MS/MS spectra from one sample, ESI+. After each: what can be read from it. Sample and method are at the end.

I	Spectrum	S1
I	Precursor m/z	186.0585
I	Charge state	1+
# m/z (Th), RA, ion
70.0657, 1, C4H8N+
84.9593, 1, 
92.0485, 1, C6H6N+
93.0574, 4, C6H7N+•
106.0650, 11, C7H8N+
107.0678, 2, 
118.0662, 1, 
145.0998, 1, 
146.0216, 1, 
148.0846, 1, 
150.0362, 2, C8H8NS+
168.0479, 3, C8H10NOS+
186.0583, 100, C8H12NO2S+ precursor
//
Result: Tentative composition C8H12NO2S+. Retention time: 627 s.

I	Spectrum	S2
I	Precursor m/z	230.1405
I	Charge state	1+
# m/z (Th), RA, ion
66.0330, 35, C4H4N+
104.0493, 15, C7H6N+
107.0603, 61, C6H7N2+
108.0661, 14, 
124.0867, 56, C6H10N3+
131.0597, 26, C8H7N2+
145.0760, 12, C9H9N2+
148.0878, 74, C8H10N3+
149.0820, 42, C7H9N4+
172.0875, 27, C10H10N3+
173.0710, 22, 
189.1134, 100, C10H13N4+
213.1136, 30, C12H13N4+
230.1400, 24, C12H16N5+ precursor
//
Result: Tentative composition C12H16N5+. This scan alone may not settle the call. Retention time: 634 s.

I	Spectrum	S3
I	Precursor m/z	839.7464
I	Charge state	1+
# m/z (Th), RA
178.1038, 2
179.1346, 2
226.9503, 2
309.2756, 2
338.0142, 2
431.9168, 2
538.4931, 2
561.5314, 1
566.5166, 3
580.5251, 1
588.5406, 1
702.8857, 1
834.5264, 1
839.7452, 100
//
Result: Composition C53H100NaO5+; not identified further. Another ion of the same compound would help confirm this. Retention time: 667 s.

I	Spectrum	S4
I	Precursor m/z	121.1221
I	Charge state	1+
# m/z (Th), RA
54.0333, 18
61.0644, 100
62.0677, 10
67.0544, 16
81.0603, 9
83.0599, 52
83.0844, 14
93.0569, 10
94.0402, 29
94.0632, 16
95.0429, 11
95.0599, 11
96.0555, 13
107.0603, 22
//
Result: The ion at 61.0644 would be the monomer if this is a proton-bound dimer. By mass alone: 61.0644 C3H9O+. Retention time: 638 s.

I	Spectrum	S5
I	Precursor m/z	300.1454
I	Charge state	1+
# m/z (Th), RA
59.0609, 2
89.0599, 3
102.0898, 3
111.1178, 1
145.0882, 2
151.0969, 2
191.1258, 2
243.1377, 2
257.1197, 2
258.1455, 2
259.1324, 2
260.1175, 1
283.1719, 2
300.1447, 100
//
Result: By mass alone: 89.0599 C4H9O2+, 59.0609 C2H7N2+. Retention time: 664 s.

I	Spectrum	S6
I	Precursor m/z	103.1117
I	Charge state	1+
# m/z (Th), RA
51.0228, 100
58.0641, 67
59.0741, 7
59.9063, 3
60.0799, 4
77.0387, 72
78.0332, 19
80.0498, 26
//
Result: No confident match or formula. Retention time: 638 s.

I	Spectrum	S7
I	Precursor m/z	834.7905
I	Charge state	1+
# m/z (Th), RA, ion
57.0327, 27, C3H5O+
57.0692, 76, C4H9+
71.0848, 20, C5H11+
85.1004, 30, C6H13+
95.0840, 10, 
99.1156, 10, 
113.1316, 9, C8H17+
537.5225, 93, C35H69O3+
538.5243, 38, 
561.5239, 100, C37H69O3+
562.5247, 51, 
563.5311, 14, 
575.5029, 43, 
576.5088, 23, C37H68O4+•
//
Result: Tentative composition C53H104NO5+. Retention time: 667 s.

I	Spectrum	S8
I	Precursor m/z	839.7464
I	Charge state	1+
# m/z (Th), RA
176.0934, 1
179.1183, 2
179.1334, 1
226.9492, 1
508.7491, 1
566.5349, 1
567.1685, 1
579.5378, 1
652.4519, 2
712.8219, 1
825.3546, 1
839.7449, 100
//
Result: Composition C53H100NaO5+; not identified further. Another ion of the same compound would help confirm this. Retention time: 664 s.

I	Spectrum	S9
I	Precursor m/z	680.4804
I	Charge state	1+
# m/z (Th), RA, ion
59.0317, 10, 
124.0793, 15, 
216.9239, 12, 
254.8985, 8, 
495.2657, 82, C30H40O4P+
496.2703, 29, 
551.3277, 100, C34H48O4P+
552.3310, 25, 
553.3314, 18, 
607.3918, 98, C38H56O4P+
608.3964, 56, C38H57O4P+•
609.3943, 10, C37H56NO4P+•
663.4496, 55, 
664.4556, 21, 
//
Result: [M+NH4]+ of C42H63O4P; probably Tris(2,4-di-tert-butylphenyl)phosphate, CC(C)(C)c1ccc(OP(=O)(Oc2ccc(C(C)(C)C)cc2C(C)(C)C)Oc2ccc(C(C)(C)C)cc2C(C)(C)C)c(C(C)(C)C)c1 or a near isomer. Retention time: 644 s.
Possible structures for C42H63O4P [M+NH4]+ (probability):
- Tris(2,4-di-tert-butylphenyl)phosphate, CC(C)(C)c1ccc(OP(=O)(Oc2ccc(C(C)(C)C)cc2C(C)(C)C)Oc2ccc(C(C)(C)C)cc2C(C)(C)C)c(C(C)(C)C)c1 0.39
- other 0.61

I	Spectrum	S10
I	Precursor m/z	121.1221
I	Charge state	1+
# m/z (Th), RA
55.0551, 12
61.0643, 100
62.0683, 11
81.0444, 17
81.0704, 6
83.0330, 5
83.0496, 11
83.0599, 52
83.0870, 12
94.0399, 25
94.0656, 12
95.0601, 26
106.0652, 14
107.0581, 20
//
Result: The ion at 61.0643 would be the monomer if this is a proton-bound dimer. By mass alone: 61.0643 C3H9O+. Retention time: 641 s.

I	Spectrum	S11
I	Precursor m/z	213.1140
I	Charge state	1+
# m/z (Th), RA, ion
70.0281, 8, 
80.0498, 12, C5H6N+
93.0577, 11, C6H7N+•
106.0647, 31, C7H8N+
107.0601, 7, C6H7N2+
127.0481, 6, 
133.0752, 6, C8H9N2+
143.0608, 7, C9H7N2+
173.0944, 22, C10H11N3+•
175.1166, 6, 
186.1026, 7, C11H12N3+
197.0820, 6, C11H9N4+
198.0929, 10, 
213.1138, 100, C12H13N4+ precursor
//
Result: Tentative composition C12H13N4+. Another ion of the same compound would help confirm this. Retention time: 647 s.

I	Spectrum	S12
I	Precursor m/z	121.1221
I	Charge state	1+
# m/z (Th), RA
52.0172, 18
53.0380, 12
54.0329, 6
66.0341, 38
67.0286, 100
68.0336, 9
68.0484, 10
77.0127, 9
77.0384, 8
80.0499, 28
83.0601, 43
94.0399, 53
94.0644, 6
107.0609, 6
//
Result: Unassigned. Retention time: 641 s.

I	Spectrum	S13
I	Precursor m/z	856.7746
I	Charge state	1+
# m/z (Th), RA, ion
55.0551, 5, C4H7+
57.0696, 8, C4H9+
71.0481, 7, C4H7O+
83.0865, 10, 
95.0846, 5, C7H11+
113.1301, 5, 
121.1012, 5, C9H13+
185.1277, 5, 
187.1487, 9, C14H19+
245.2255, 5, C18H29+
560.5058, 5, 
599.5022, 100, C39H67O4+
600.5064, 36, 
601.5037, 27, C38H67NO4+•
//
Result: Tentative composition C55H102NO5+. This spectrum alone may not be enough to confirm it. Retention time: 639 s.

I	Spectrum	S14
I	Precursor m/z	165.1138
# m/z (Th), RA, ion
56.0492, 10, C3H6N+
66.0337, 100, C4H4N+
67.0320, 16, 
80.0496, 8, C5H6N+
81.0462, 6, 
82.0514, 5, 
83.0600, 27, C4H7N2+
95.0607, 5, C5H7N2+
96.0683, 8, 
107.0603, 49, C6H7N2+
108.0613, 5, 
123.0783, 19, C6H9N3+•
124.0870, 29, C6H10N3+
125.0887, 7, 
//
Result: C8H13N4+; most likely C8H12N4 as [M+H]+. No structure assigned. Retention time: 646 s.

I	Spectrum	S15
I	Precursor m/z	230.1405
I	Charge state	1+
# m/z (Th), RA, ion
80.0504, 1, C5H6N+
107.0602, 1, C6H7N2+
124.0870, 5, C6H10N3+
148.0865, 2, C8H10N3+
149.0813, 2, C7H9N4+
172.0879, 3, 
189.1140, 9, C10H13N4+
190.0953, 2, 
190.1121, 3, 
213.1134, 11, C12H13N4+
214.0837, 1, 
214.1125, 2, 
215.0956, 1, 
230.1406, 100, C12H16N5+ precursor
//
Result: Composition C12H16N5+; not identified further. This scan alone may not settle the call. Retention time: 663 s.

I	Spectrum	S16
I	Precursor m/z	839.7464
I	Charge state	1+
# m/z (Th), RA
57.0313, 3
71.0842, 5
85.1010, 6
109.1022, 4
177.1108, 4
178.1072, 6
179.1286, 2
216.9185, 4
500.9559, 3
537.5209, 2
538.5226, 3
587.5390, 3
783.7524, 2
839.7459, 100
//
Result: Composition C53H100NaO5+; not identified further. Another ion of the same compound would help confirm this. Retention time: 667 s.

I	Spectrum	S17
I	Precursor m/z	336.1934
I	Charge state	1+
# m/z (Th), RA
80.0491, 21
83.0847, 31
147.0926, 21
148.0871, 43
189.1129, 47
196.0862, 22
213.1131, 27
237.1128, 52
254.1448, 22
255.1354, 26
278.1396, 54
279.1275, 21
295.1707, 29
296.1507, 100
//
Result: By mass alone: 148.0871 C8H10N3+, 80.0491 C5H6N+. Retention time: 643 s.

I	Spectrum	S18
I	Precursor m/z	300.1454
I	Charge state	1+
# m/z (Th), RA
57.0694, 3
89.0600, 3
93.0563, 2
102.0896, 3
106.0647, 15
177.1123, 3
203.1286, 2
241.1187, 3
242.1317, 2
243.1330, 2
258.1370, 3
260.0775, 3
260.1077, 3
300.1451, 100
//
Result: By mass alone: 106.0647 C7H8N+, 89.0600 C4H9O2+, 57.0694 C4H9+. Retention time: 625 s.

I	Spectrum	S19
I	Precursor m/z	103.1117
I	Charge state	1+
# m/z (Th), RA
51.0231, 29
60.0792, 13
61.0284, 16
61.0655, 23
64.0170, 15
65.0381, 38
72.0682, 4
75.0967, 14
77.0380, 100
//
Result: Composition C6H15O+; not identified further. This scan alone may not settle the call. Much of the strong signal is not assigned to this ion. Retention time: 668 s.

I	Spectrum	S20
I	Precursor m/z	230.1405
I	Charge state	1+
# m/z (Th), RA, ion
66.0339, 47, C4H4N+
80.0498, 16, C5H6N+
107.0602, 82, C6H7N2+
124.0863, 70, C6H10N3+
131.0598, 28, C8H7N2+
148.0861, 100, C8H10N3+
149.0862, 20, 
172.0859, 30, C10H10N3+
173.0928, 15, 
174.1030, 20, C10H12N3+
189.1135, 69, C10H13N4+
190.1182, 20, 
213.1135, 42, C12H13N4+
230.1415, 25, C12H16N5+ precursor
//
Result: Tentative composition C12H16N5+. Retention time: 635 s.

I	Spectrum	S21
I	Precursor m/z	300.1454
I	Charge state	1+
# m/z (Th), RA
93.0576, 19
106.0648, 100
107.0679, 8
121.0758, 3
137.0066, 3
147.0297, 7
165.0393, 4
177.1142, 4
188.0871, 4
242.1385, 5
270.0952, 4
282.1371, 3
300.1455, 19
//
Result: Ranked ion formulas (unconfirmed): C14H22NO6+ (score 0.55, explains 46%). The first would be C14H21NO6 as [M+H]+. If C14H22NO6+: main product ions: 242.1385 C12H20NO4+, 165.0393 C5H9O6+, 106.0648 C7H8N+. Retention time: 662 s.

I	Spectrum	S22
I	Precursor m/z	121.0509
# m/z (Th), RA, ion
52.0176, 23, C3H2N+
54.0326, 9, 
66.0348, 7, 
67.0292, 100, C3H3N2+
68.0314, 4, 
77.0139, 6, C4HN2+
77.0377, 8, 
81.0457, 6, 
83.0614, 5, 
94.0408, 81, C4H4N3+
95.0427, 8, 
95.0585, 5, 
105.0418, 3, 
121.0509, 30, C5H5N4+ precursor
//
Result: C5H5N4+; most likely C5H4N4 as [M+H]+. No structure assigned. This spectrum alone may not be enough to confirm it. Retention time: 626 s.
Possible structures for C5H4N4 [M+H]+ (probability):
- Purine, c1ncc2nc[nH]c2n1 0.40
- 2,4,7,8-tetrazabicyclo[4.2.1]nona-1(8),2,4,6(9)-tetraene, C1=NC=Nc2cc1[nH]n2 0.08
- 2-(1H-azirin-2-yl)-1,3,5-triazine, C1=C(c2ncncn2)N1 0.03
- other 0.49

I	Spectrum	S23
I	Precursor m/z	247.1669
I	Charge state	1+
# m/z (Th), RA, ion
54.0327, 7, 
56.0492, 8, C3H6N+
59.0591, 15, 
66.0336, 13, C4H4N+
83.0602, 41, C4H7N2+
84.0449, 11, 
107.0608, 27, C6H7N2+
124.0667, 10, 
124.0867, 100, C6H10N3+
138.1020, 7, C7H12N3+
148.0866, 33, C8H10N3+
149.1075, 8, C9H13N2+
165.1153, 26, 
190.0943, 7, 
//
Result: Tentative composition C12H19N6+. Retention time: 643 s.

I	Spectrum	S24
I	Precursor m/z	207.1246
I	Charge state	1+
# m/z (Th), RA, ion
59.0598, 22, C2H7N2+
80.0490, 15, C5H6N+
83.0604, 50, C4H7N2+
84.0444, 9, C4H6NO+
84.9592, 9, 
96.0666, 12, 
107.0603, 46, C6H7N2+
123.0245, 8, 
124.0868, 100, C6H10N3+
125.0893, 18, 
148.0881, 49, 
149.0680, 10, 
150.1018, 9, C8H12N3+
165.1130, 52, C8H13N4+
//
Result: C10H15N4O+; most likely C10H14N4O as [M+H]+. No structure assigned. Retention time: 662 s.

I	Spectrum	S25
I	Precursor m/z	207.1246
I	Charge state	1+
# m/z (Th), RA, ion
80.9474, 3, 
83.0603, 4, C4H7N2+
106.9468, 4, 
124.0871, 6, C6H10N3+
125.0693, 5, 
148.0865, 10, C8H10N3+
149.0685, 4, 
150.0775, 4, 
165.1134, 100, C8H13N4+
166.0974, 27, C8H12N3O+
166.1138, 22, 
167.0912, 4, 
190.1320, 4, 
207.1251, 65, C10H15N4O+ precursor
//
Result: C10H15N4O+; most likely C10H14N4O as [M+H]+. No structure assigned. Retention time: 649 s.

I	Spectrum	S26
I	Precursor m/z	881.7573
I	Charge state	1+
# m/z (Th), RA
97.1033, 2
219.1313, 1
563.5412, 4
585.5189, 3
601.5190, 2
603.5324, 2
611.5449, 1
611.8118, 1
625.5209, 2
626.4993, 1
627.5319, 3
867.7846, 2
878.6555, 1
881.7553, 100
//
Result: Tentative composition C57H101O6+. This scan alone may not settle the call. Retention time: 657 s.

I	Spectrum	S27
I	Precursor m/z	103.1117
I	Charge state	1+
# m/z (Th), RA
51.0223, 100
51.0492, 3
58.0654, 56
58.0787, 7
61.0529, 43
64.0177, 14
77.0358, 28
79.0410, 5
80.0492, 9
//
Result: Tentative composition C6H15O+. This scan alone may not settle the call. Much of the strong signal is not assigned to this ion. Retention time: 669 s.

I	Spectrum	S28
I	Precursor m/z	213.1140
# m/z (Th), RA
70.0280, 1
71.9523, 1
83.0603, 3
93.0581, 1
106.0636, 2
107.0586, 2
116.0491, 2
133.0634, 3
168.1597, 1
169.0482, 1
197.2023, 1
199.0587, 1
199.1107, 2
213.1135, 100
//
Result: Tentative composition C12H13N4+. Another ion of the same compound would help confirm this. Retention time: 641 s.

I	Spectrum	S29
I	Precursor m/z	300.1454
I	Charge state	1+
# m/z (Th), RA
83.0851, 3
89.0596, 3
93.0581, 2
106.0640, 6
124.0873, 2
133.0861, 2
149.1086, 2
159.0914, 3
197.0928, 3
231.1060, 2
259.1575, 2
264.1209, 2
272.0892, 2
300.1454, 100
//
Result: By mass alone: 159.0914 C10H11N2+, 133.0861 C6H13O3+, 89.0596 C4H9O2+, 83.0851 C6H11+. Retention time: 662 s.

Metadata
Sample origin: Mus musculus
Material: gastric corpus isolated glands
Method: lipidomics CSH positive MS/MS
Dataset: Metabolomics Workbench ST000354 - GNPS - Metabolite comparison of mouse gastric tissue and glands
MassIVE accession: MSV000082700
